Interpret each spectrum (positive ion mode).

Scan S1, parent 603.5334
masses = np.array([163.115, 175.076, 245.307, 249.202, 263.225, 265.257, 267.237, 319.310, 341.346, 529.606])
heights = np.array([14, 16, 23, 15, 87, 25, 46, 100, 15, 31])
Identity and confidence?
Ion formula C39H71O4+; adduct and structure open. This scan alone may not settle the call. Much of the strong signal is not assigned to this ion. Elutes at 50.3 min.

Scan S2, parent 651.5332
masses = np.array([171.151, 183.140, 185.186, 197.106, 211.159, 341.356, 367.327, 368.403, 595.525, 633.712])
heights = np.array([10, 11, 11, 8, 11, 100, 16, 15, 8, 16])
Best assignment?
Ion formula C43H71O4+; adduct and structure open. This scan alone may not settle the call. Much of the strong signal is not assigned to this ion. Elutes at 50.6 min.

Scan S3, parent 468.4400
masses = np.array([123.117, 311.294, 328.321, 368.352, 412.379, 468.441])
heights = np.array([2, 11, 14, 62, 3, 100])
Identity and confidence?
Likely CCCCCCCCCCCCCCCCCC(=O)OCCN1C(C)(C)CC(O)CC1(C)C or a close isomer (C29H57NO3, [M+H]+). Likely class: Fatty Acyls. Elutes at 50.8 min.
Possible structures for C29H57NO3 [M+H]+ (probability): CCCCCCCCCCCCCCCCCC(=O)OCCN1C(C)(C)CC(O)CC1(C)C: 74%; not listed: 26%
Peak formulas, by exact mass: m/z 311.294 C20H39O2+ loss of C9H19NO; m/z 328.321 C20H42NO2+ loss of C9H16O; m/z 368.352 C23H46NO2+ loss of C6H12O; m/z 412.379 C25H50NO3+ loss of C4H8; m/z 468.441 precursor

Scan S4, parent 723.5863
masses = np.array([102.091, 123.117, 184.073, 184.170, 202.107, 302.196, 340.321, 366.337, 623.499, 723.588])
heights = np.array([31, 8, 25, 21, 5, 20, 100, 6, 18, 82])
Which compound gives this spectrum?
Tentative composition C42H79N2O7+. Elutes at 50.9 min.
Peak formulas, by exact mass: m/z 102.091 C5H12NO+; m/z 123.117 C9H15+; m/z 184.073 C9H12O4+•; m/z 184.170 C11H22NO+; m/z 202.107 C9H16NO4+; m/z 302.196 C15H28NO5+; m/z 340.321 C21H42NO2+; m/z 366.337 C23H44NO2+; m/z 623.499 C36H67N2O6+ loss of C6H12O; m/z 723.588 precursor

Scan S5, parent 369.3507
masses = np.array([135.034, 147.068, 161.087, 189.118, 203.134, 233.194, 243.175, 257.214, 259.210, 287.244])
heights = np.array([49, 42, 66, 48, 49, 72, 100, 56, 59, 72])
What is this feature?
Ion formula C27H45+; adduct and structure open. This scan alone may not settle the call. Much of the strong signal is not assigned to this ion. Elutes at 51.3 min.

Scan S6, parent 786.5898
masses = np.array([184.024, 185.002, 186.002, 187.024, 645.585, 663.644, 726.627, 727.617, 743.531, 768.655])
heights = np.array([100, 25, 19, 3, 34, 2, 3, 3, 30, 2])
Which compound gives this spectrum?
Tentatively the lipid PC 36:3 (C44H82NO8P, [M+H]+). What was isolated is the M+2 isotope of that ion. Elutes at 51.6 min.

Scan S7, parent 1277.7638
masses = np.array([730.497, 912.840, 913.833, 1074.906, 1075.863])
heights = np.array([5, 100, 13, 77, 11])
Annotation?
[M+Na]+ of C62H114N2O23; a weak lead is CCCCCCCCCCCCCC=CC(O)C(COC1OC(CO)C(OC2OC(CO)C(OC3OC(CO)C(O)C(O)C3NC(C)=O)C(OC3OC(CO)C(O)C(O)C3O)C2O)C(O)C1O)NC(=O)CCCCCCCCCCCCCCCCC or something close to it. Likely class: Sphingolipids. This scan alone may not settle the call. Elutes at 52.0 min.

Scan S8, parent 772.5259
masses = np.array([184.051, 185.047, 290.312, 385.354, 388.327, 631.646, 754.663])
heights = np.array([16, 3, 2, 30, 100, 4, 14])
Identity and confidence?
Ion formula C45H75NO7P+; adduct and structure open. Likely class: Glycerophospholipids. This scan alone may not settle the call. Elutes at 52.7 min.

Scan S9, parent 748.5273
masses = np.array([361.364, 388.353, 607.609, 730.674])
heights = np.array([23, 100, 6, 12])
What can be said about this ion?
Ion formula C43H75NO7P+; adduct and structure open. Likely class: Glycerophospholipids. This scan alone may not settle the call. Elutes at 53.4 min.

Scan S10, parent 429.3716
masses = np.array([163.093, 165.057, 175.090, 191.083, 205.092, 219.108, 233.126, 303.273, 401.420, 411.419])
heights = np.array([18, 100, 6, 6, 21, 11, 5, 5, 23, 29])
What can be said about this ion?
Ion formula C29H49O2+; adduct and structure open. This scan alone may not settle the call. Much of the strong signal is not assigned to this ion. Elutes at 53.7 min.

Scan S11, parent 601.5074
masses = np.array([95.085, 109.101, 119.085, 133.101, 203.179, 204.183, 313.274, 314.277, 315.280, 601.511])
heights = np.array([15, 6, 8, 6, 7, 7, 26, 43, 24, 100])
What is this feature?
Small ions: 133.101 C10H13+, 119.085 C9H11+, 109.101 C8H13+, 95.085 C7H11+. Formula: undetermined. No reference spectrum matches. Elutes at 53.7 min.

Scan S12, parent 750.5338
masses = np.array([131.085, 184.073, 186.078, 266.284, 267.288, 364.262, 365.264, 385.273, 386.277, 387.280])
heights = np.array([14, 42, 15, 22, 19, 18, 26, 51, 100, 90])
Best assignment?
Small ions: 131.085 C10H11+. Formula: undetermined. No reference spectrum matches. Elutes at 54.7 min.

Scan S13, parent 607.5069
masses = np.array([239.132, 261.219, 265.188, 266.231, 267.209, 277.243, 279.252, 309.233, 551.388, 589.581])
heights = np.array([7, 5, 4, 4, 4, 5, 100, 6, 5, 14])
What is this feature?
Tentative composition C41H67O3+. Another ion of the same compound would help confirm this. Much of the strong signal is not assigned to this ion. Elutes at 54.8 min.

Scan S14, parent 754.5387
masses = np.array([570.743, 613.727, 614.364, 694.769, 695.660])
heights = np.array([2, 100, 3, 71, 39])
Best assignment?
Ion formula C42H77NO8P+; adduct and structure open. This scan alone may not settle the call. Much of the strong signal is not assigned to this ion. Elutes at 55.2 min.

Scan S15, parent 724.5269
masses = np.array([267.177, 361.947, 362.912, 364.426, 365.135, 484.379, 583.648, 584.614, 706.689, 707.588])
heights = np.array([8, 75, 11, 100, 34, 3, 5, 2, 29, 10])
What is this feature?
Ion formula C41H75NO7P+; adduct and structure open. This scan alone may not settle the call. Much of the strong signal is not assigned to this ion. Elutes at 55.3 min.

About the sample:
Species: Papio anubis
Mass spectrometer: LTQ Orbitrap Velos (Thermo Scientific)
Preparation in this study: Lipid extraction from fetal left ventricle tissue; nanoACQUITY UPLC HSS T3 reverse-phase column, positive ESI, LTQ Orbitrap Velos, m/z 200-2000.
Material: fetal cardiac tissue
Study: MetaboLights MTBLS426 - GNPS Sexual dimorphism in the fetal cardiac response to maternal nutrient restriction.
Tags: Papio anubis
